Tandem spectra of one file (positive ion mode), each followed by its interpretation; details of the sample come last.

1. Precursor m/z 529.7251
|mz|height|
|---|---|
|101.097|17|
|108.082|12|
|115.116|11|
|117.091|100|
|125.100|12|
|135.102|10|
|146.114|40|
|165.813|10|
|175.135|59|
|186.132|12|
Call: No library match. No confident formula. By mass alone: 135.102 C6H15O3+, 101.097 C6H13O+. Eluted at 8.7 min.

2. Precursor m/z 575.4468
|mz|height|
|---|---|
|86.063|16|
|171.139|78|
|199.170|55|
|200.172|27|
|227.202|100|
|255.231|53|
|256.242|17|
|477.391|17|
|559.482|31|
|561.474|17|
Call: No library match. No confident formula. By mass alone: 171.139 C10H19O2+. Eluted at 8.8 min.

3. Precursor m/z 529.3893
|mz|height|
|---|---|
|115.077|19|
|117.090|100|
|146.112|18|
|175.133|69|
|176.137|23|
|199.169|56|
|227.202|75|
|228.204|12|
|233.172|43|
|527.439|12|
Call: Ion formula probably C33H53O5+. This scan alone may not settle the call. Eluted at 8.8 min.

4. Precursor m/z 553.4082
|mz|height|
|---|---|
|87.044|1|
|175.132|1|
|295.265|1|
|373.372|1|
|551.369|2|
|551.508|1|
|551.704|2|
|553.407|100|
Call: Ion formula C30H58NaO7+; adduct and structure open. Another ion of the same compound would help confirm this. Eluted at 8.8 min.

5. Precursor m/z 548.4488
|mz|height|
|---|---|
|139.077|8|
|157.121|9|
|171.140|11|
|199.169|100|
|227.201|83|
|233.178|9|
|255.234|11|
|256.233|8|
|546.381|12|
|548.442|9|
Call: Ion formula probably C30H62NO7+. This scan alone may not settle the call. Eluted at 8.8 min.
Annotated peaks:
  227.201: C14H27O2+
  199.169: C12H23O2+
  157.121: C9H17O2+

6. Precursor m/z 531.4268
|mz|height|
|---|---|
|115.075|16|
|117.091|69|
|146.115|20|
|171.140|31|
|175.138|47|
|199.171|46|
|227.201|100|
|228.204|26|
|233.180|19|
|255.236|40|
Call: Ion formula probably C30H59O7+. Some main peaks are unassigned, so the spectrum may be mixed. Eluted at 8.8 min.

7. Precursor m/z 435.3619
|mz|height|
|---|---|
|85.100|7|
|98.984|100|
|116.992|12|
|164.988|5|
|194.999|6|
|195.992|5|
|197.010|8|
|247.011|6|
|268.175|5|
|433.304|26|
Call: Tentatively Tris(2-ethylhexyl)phosphate, CCCCC(CC)COP(=O)(OCC(CC)CCCC)OCC(CC)CCCC (C24H51O4P, [M+H]+). Class: Organic phosphoric acids and derivatives. Eluted at 8.8 min.
Ranked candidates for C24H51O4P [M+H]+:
  Tris(2-ethylhexyl)phosphate, CCCCC(CC)COP(=O)(OCC(CC)CCCC)OCC(CC)CCCC (62%)
  dodecyl dihexyl phosphate, CCCCCCCCCCCCOP(=O)(OCCCCCC)OCCCCCC (8%)
  trioctyl phosphate, CCCCCCCCOP(=O)(OCCCCCCCC)OCCCCCCCC (6%)
  didodecyl hydrogen phosphate, CCCCCCCCCCCCOP(=O)(O)OCCCCCCCCCCCC (3%)
  other (21%)
Annotated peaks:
  98.984: H4O4P+
  85.100: C6H13+

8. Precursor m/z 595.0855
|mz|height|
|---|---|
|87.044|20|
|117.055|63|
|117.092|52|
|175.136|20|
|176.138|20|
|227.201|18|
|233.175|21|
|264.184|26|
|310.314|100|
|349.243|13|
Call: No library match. No confident formula. By mass alone: 117.055 C5H9O3+, 87.044 C4H7O2+. Eluted at 8.9 min.

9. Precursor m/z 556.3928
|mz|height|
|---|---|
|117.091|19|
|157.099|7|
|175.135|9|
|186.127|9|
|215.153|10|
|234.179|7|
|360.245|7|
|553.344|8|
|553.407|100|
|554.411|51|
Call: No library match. No confident formula. By mass alone: 117.091 C6H13O2+. Eluted at 8.9 min.

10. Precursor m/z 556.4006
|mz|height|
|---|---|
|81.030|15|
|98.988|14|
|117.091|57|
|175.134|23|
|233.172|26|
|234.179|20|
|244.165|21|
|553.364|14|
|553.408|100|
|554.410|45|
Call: Ion formula probably C34H54NO5+. This scan alone may not settle the call. Some main peaks are unassigned, so the spectrum may be mixed. Eluted at 8.9 min.

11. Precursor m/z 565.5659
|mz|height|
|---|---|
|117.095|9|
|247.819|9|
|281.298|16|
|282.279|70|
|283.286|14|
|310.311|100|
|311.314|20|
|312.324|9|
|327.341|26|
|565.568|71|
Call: Ion formula probably C36H73N2O2+. Class: Fatty Acyls. Eluted at 8.9 min.
Ranked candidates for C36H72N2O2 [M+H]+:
  N-[2-(hexadecanoylamino)ethyl]octadecanamide, CCCCCCCCCCCCCCCCCC(=O)NCCNC(=O)CCCCCCCCCCCCCCC (20%)
  N-[4-(hexadecanoylamino)butyl]hexadecanamide, CCCCCCCCCCCCCCCC(=O)NCCCCNC(=O)CCCCCCCCCCCCCCC (17%)
  other (63%)
Annotated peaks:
  565.568: precursor
  312.324: C20H42NO+
  310.311: C20H40NO+
  282.279: C18H36NO+

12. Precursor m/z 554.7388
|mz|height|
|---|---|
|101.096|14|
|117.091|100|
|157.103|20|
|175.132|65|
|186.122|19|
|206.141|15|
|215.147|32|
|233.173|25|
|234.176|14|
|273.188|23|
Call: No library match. No confident formula. By mass alone: 117.091 C6H13O2+. Eluted at 8.9 min.

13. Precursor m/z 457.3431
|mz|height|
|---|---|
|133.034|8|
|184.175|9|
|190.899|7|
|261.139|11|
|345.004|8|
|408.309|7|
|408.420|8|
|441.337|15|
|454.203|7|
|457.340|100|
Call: Ion formula probably C28H45N2O3+. This scan alone may not settle the call. Eluted at 9.0 min.

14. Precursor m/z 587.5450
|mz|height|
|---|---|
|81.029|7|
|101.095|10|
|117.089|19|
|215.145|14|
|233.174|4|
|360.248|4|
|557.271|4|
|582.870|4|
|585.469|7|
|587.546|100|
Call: Ion formula probably C36H72N2NaO2+. Another ion of the same compound would help confirm this. Eluted at 9.1 min.

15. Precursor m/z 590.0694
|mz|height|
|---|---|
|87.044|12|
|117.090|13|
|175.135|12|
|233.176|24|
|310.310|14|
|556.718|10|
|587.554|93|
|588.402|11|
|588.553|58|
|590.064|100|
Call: Likely inorganic or metal-containing ion. This scan alone may not settle the call. Eluted at 9.2 min.

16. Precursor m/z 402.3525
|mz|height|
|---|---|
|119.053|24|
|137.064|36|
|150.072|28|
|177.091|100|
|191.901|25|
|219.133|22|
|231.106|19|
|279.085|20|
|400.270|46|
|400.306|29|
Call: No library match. No confident formula. Eluted at 9.2 min.

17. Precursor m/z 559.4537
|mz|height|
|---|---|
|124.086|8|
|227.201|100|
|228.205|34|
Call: Ion formula probably C32H63O7+. This scan alone may not settle the call. Eluted at 9.2 min.
Ranked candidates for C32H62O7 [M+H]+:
  CCCCCCCCCCCC(=O)OCCOCCOCCOCCOC(=O)CCCCCCCCCCC (18%)
  other (82%)
Annotated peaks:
  227.201: C14H27O2+

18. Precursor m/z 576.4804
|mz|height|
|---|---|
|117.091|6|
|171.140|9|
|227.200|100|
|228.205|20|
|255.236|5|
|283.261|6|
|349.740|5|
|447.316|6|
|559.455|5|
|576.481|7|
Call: Ion formula probably C32H66NO7+. This scan alone may not settle the call. Eluted at 9.3 min.
Annotated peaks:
  576.481: precursor
  559.455: C32H63O7+ loss of NH3
  227.200: C14H27O2+
  117.091: C6H13O2+

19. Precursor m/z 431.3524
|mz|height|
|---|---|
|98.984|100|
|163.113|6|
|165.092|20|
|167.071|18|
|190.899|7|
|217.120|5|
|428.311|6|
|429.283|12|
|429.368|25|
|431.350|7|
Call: Ion formula probably C28H47O3+. This scan alone may not settle the call. Some main peaks are unassigned, so the spectrum may be mixed. Eluted at 9.3 min.

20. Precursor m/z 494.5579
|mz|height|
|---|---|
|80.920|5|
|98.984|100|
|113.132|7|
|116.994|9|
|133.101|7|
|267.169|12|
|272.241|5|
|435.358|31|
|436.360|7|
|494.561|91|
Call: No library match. No confident formula. By mass alone: 113.132 C8H17+. Eluted at 9.3 min.

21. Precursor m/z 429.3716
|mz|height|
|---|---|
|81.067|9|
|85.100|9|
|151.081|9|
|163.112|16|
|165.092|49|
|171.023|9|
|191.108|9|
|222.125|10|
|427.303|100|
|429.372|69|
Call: Ion formula C29H49O2+; adduct and structure open. This scan alone may not settle the call. Eluted at 9.3 min.

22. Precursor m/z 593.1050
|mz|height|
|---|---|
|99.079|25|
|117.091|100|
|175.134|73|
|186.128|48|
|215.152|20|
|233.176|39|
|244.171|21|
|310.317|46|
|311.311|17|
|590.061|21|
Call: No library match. No confident formula. By mass alone: 117.091 C6H13O2+. Eluted at 9.3 min.

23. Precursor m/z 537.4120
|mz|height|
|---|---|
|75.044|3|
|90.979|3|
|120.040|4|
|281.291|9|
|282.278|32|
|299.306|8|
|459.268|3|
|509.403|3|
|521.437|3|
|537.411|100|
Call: Ion formula C30H58NaO6+; adduct and structure open. Another ion of the same compound would help confirm this. Eluted at 9.3 min.

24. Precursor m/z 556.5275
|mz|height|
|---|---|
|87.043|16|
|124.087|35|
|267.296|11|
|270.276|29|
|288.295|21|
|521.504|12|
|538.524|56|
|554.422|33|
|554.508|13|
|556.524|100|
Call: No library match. No confident formula. By mass alone: 87.043 C4H7O2+. Eluted at 9.4 min.

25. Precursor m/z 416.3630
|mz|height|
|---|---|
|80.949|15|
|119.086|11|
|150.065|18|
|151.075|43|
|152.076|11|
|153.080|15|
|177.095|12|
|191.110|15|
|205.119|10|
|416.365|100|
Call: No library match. No confident formula. By mass alone: 119.086 C9H11+. Eluted at 9.4 min.

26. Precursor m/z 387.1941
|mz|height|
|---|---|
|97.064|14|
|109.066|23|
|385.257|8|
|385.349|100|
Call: Ion formula probably C21H27N2O5+. This scan alone may not settle the call. Eluted at 9.5 min.

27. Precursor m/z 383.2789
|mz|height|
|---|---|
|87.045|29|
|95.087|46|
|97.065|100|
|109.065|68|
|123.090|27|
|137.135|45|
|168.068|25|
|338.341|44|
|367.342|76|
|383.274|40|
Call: Ion formula probably C22H39O5+. Some main peaks are unassigned, so the spectrum may be mixed. Eluted at 9.5 min.

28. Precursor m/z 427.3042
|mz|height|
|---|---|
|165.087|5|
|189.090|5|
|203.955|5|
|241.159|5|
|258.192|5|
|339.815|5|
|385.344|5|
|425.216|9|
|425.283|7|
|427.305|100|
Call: Ion formula probably C22H44NaO6+. This scan alone may not settle the call. Eluted at 9.5 min.

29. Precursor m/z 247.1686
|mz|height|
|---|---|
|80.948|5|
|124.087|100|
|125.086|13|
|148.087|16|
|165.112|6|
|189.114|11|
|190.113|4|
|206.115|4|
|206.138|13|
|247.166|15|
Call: Ion formula probably C16H23O2+. This scan alone may not settle the call. Eluted at 9.6 min.

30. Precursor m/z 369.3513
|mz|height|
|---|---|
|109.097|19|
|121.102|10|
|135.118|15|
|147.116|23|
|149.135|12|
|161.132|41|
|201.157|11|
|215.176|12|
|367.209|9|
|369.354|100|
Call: Ion formula C27H45+; adduct and structure open. Eluted at 9.6 min.

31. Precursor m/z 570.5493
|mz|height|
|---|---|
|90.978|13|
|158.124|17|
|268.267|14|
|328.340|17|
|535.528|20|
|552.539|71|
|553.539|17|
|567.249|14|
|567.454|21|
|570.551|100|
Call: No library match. No confident formula. Mass differences fit H2O to 552.539. Eluted at 9.6 min.

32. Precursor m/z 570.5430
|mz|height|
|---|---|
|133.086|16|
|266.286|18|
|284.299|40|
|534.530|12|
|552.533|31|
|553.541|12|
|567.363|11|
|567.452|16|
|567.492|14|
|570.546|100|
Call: Ion formula C35H72NO4+; adduct and structure open. This scan alone may not settle the call. Eluted at 9.7 min.

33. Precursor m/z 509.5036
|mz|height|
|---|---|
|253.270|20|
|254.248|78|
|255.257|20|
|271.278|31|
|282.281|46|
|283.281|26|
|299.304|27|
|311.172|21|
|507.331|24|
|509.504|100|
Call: Ion formula probably C32H65N2O2+. Eluted at 9.7 min.

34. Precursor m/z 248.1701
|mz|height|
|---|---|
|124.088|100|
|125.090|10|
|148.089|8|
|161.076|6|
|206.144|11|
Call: Ion formula C11H23N2O4+; adduct and structure open. What was isolated is the M+1 isotope of that ion. Eluted at 9.7 min.

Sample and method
Organism or sample type: Homo sapiens
Acquired on: maXis
Study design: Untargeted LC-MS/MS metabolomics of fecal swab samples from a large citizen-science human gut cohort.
Material: feces
Clinical group: healthy
Extract: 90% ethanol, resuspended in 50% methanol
Dataset: AmericanGut3K dataset
Tags: Fecal
Repository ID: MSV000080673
